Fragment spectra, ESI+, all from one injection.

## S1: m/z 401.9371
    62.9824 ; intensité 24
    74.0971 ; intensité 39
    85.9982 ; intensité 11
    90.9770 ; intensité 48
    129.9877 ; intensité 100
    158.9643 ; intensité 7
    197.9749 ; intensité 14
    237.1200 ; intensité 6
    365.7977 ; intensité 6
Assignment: Reads as inorganic or metal-containing ion. Estimated probability 0.80. Elutes at 657 s.

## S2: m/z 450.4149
    57.0705 ; intensité 13 "C4H9+"
    74.0970 ; intensité 100
    89.0603 ; intensité 30
    133.0861 ; intensité 15
    239.1490 ; intensité 8
Assignment: Tentative composition C25H56NO5+. Estimated probability 0.66. Elutes at 657 s.

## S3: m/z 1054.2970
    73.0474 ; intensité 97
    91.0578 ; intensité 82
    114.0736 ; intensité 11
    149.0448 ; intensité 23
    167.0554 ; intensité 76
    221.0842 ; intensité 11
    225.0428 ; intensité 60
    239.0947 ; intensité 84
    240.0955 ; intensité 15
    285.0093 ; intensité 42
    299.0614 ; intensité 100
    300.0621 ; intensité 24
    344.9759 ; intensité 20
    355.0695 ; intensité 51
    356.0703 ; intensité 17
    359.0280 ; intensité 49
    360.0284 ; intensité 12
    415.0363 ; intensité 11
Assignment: Reads as siloxane background ion. Estimated probability 0.95. Elutes at 651 s.

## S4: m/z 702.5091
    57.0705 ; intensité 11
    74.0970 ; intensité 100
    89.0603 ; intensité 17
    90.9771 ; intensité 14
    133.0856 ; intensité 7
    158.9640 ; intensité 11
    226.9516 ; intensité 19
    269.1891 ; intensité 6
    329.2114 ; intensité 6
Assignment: Fragments with one fitting formula: 89.0603 C4H9O2+, 74.0970 C4H12N+. Commonly read as 89.0603 (polyethylene glycol unit), though other structures fit. Elutes at 650 s.

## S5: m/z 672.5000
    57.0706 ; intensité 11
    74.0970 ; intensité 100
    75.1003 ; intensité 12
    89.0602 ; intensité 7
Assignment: Fragments with one fitting formula: 89.0602 C4H9O2+, 74.0970 C4H12N+. Elutes at 657 s.

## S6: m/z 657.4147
    57.0705 ; intensité 13 "C4H9+"
    74.0970 ; intensité 100
    75.1002 ; intensité 6
    81.0702 ; intensité 5 "C6H9+"
    87.0443 ; intensité 5 "C4H7O2+"
    89.0601 ; intensité 83
    95.0858 ; intensité 5 "C7H11+"
    133.0859 ; intensité 38
    177.1120 ; intensité 6
    295.1686 ; intensité 6
    297.1834 ; intensité 7
    306.2790 ; intensité 7
    308.2921 ; intensité 5
    343.1638 ; intensité 4
Assignment: The ion is C42H57O6+. A better scan would help confirm this. Estimated probability 0.95. Elutes at 648 s.

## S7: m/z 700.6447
    57.0705 ; intensité 15 "C4H9+"
    60.0451 ; intensité 27 "C2H6NO+"
    69.0704 ; intensité 7 "C5H9+"
    74.0970 ; intensité 100 "C4H12N+"
    75.1002 ; intensité 4
    81.0702 ; intensité 6 "C6H9+"
    83.0858 ; intensité 6 "C6H11+"
    86.0605 ; intensité 4 "C4H8NO+"
    89.0601 ; intensité 18
    90.9770 ; intensité 15
    95.0858 ; intensité 9 "C7H11+"
    109.1015 ; intensité 5 "C8H13+"
    133.0862 ; intensité 9
    158.9644 ; intensité 13
    218.0589 ; intensité 8
    226.9515 ; intensité 19
    264.2681 ; intensité 13 "C18H34N+"
    282.2797 ; intensité 19 "C18H36NO+"
Assignment: A weak lead: Cer 42:0;O5, C42H85NO6, [M+H]+. Estimated probability 0.58. Elutes at 651 s.

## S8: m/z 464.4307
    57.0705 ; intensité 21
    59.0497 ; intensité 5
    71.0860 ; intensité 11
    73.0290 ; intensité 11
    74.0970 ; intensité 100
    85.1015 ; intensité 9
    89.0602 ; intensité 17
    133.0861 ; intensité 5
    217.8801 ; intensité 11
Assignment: Fragments with one fitting formula: 133.0861 C6H13O3+, 89.0602 C4H9O2+, 85.1015 C6H13+, 74.0970 C4H12N+, 73.0290 C3H5O2+, 71.0860 C5H11+. Commonly read as 89.0602 (polyethylene glycol unit), though other structures fit. Elutes at 646 s.

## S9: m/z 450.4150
    57.0706 ; intensité 14 "C4H9+"
    71.0860 ; intensité 4 "C5H11+"
    74.0970 ; intensité 100
    75.1002 ; intensité 4
    89.0601 ; intensité 40
    133.0860 ; intensité 20
    239.1492 ; intensité 9
Assignment: Tentative composition C25H56NO5+. Estimated probability 0.66. Elutes at 645 s.

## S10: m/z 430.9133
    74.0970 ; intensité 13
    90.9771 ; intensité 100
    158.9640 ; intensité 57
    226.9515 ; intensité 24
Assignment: Probably not a sample metabolite as such: salt cluster ion, C6H6O12Na7+. Estimated probability 0.84. Elutes at 648 s.

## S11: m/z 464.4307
    57.0706 ; intensité 11 "C4H9+"
    74.0970 ; intensité 100
    75.1004 ; intensité 5
    89.0602 ; intensité 10
    133.0860 ; intensité 4
    217.8706 ; intensité 8
Assignment: The ion is C26H58NO5+. A better scan would help confirm this. Estimated probability 0.95. Elutes at 652 s.

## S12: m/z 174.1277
    57.0340 ; intensité 1
    73.0286 ; intensité 2
    102.0916 ; intensité 2
    104.0709 ; intensité 1
    118.0652 ; intensité 7 "C8H8N+ (C4H8 lost)"
    131.0732 ; intensité 3 "C9H9N+•"
    132.0809 ; intensité 25 "C9H10N+ (C3H6 lost)"
    133.0844 ; intensité 2
    144.0802 ; intensité 3 "C10H10N+ (C2H6 lost)"
    145.0883 ; intensité 5 "C10H11N+•"
    146.0965 ; intensité 1 "C10H12N+ (C2H4 lost)"
    148.0966 ; intensité 3
    158.0959 ; intensité 3 "C11H12N+ (CH4 lost)"
    159.1040 ; intensité 8 "C11H13N+•"
    174.1276 ; intensité 100 "C12H16N+ precursor"
Assignment: Likely 2,2,4-Trimethyl-1,2-dihydroquinoline, CC1=CC(C)(C)Nc2ccccc21 (C12H15N, [M+H]+). Estimated probability 0.85. Elutes at 654 s.
Ranked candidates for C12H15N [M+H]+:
- 2,2,4-Trimethyl-1,2-dihydroquinoline, CC1=CC(C)(C)Nc2ccccc21, p=0.85
- none of these, p=0.15

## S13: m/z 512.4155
    57.0705 ; intensité 6 "C4H9+"
    71.0861 ; intensité 5 "C5H11+"
    74.0970 ; intensité 30
    89.0602 ; intensité 100 "C4H9O2+"
    133.0860 ; intensité 46 "C6H13O3+"
    134.0894 ; intensité 4
    177.1116 ; intensité 7 "C8H17O4+"
    256.2629 ; intensité 6
    283.2606 ; intensité 5
    327.1999 ; intensité 6
Assignment: Tentative composition C26H58NO8+. Class: Organooxygen compounds. Estimated probability 0.89. Elutes at 652 s.

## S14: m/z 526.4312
    57.0704 ; intensité 5 "C4H9+"
    74.0969 ; intensité 23
    89.0601 ; intensité 100
    90.0632 ; intensité 4
    133.0859 ; intensité 49
    177.1114 ; intensité 10
    327.1993 ; intensité 6
Assignment: Tentative composition C27H60NO8+. Class: Organooxygen compounds. Estimated probability 0.62. Elutes at 647 s.

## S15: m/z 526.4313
    57.0704 ; intensité 5 "C4H9+"
    74.0970 ; intensité 22
    89.0602 ; intensité 100
    133.0860 ; intensité 48
    177.1118 ; intensité 11
    327.2002 ; intensité 8
Assignment: Tentative composition C27H60NO8+. Estimated probability 0.62. Elutes at 653 s.

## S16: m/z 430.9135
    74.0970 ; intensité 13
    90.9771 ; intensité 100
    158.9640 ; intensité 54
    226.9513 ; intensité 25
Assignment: Probably not a sample metabolite as such: salt cluster ion, C6H6O12Na7+. Estimated probability 0.84. Elutes at 656 s.

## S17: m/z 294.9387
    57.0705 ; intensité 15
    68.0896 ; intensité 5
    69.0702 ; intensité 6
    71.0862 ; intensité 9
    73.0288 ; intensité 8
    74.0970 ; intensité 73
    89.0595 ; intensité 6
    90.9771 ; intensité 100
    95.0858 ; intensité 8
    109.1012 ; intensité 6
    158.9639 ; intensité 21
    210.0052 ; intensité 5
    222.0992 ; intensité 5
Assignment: Reads as inorganic or metal-containing ion. Estimated probability 0.80. Elutes at 649 s.

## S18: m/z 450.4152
    57.0704 ; intensité 11 "C4H9+"
    74.0970 ; intensité 100
    89.0602 ; intensité 38
    133.0860 ; intensité 18
    239.1499 ; intensité 10
Assignment: Tentative composition C25H56NO5+. Estimated probability 0.66. Elutes at 651 s.

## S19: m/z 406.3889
    57.0706 ; intensité 12 "C4H9+"
    74.0970 ; intensité 100
    75.1005 ; intensité 5
    89.0602 ; intensité 42
    133.0860 ; intensité 13
    177.1123 ; intensité 5
    195.1225 ; intensité 11
    216.8522 ; intensité 30
    303.3309 ; intensité 7
Assignment: Tentative composition C23H52NO4+. Estimated probability 0.78. Elutes at 653 s.

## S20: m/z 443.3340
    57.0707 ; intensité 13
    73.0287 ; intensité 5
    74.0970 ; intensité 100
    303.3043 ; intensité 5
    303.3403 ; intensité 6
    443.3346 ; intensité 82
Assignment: The ion is C23H48NaO6+. This ion alone may not settle the call. Some main peaks are unassigned, so the spectrum may be mixed. Elutes at 646 s.

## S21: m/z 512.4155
    57.0706 ; intensité 11 "C4H9+"
    74.0969 ; intensité 29
    89.0601 ; intensité 100 "C4H9O2+"
    90.0630 ; intensité 6
    133.0859 ; intensité 51 "C6H13O3+"
    134.0888 ; intensité 5
    177.1118 ; intensité 10 "C8H17O4+"
    256.2631 ; intensité 4 "C16H34NO+"
    327.1996 ; intensité 6
Assignment: Tentative composition C26H58NO8+. Estimated probability 0.89. Elutes at 646 s.

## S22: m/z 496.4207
    57.0706 ; intensité 8 "C4H9+"
    73.0291 ; intensité 4 "C3H5O2+"
    74.0970 ; intensité 39
    89.0602 ; intensité 93
    90.0631 ; intensité 4
    90.9771 ; intensité 100
    133.0860 ; intensité 43
    158.9641 ; intensité 55
    177.1127 ; intensité 12
    217.1788 ; intensité 9
    217.2059 ; intensité 10
    226.9513 ; intensité 40
    283.1752 ; intensité 13 "C12H27O7+"
    303.3244 ; intensité 5
Assignment: Tentative composition C26H58NO7+. Estimated probability 0.67. Elutes at 650 s.

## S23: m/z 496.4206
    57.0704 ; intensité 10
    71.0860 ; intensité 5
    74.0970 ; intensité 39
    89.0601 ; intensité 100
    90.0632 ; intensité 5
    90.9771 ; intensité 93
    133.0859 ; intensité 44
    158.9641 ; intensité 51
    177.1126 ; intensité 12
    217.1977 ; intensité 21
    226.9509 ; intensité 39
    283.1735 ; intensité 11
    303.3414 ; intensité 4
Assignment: Tentative composition C26H58NO7+. Elutes at 656 s.

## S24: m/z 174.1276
    57.0341 ; intensité 1
    57.0705 ; intensité 2 "C4H9+"
    73.0288 ; intensité 3
    104.0707 ; intensité 2
    118.0653 ; intensité 8 "C8H8N+ (C4H8 lost)"
    132.0807 ; intensité 25 "C9H10N+ (C3H6 lost)"
    133.0838 ; intensité 3
    144.0807 ; intensité 3 "C10H10N+ (C2H6 lost)"
    145.0882 ; intensité 5 "C10H11N+•"
    148.0970 ; intensité 2
    157.1032 ; intensité 1
    158.0960 ; intensité 3 "C11H12N+ (CH4 lost)"
    159.1047 ; intensité 8 "C11H13N+•"
    174.1276 ; intensité 100 "C12H16N+ precursor"
Assignment: Likely 2,2,4-Trimethyl-1,2-dihydroquinoline, CC1=CC(C)(C)Nc2ccccc21 (C12H15N, [M+H]+). Estimated probability 0.84. Elutes at 648 s.
Ranked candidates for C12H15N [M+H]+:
- 2,2,4-Trimethyl-1,2-dihydroquinoline, CC1=CC(C)(C)Nc2ccccc21, p=0.84
- none of these, p=0.16

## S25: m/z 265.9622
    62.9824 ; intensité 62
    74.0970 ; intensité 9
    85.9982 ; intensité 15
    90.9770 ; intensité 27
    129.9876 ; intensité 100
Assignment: Reads as inorganic or metal-containing ion. Estimated probability 0.80. Elutes at 649 s.

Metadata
Source given for the study: environmental samples
Instrument: Q Exactive HF
Preparation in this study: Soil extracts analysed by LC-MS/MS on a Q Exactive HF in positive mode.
Method: positive mode LC-MS/MS, Q Exactive HF
Setting: forest
Material: forest soil
Title: Tuebingen Forest Soil Meta-Metabolome
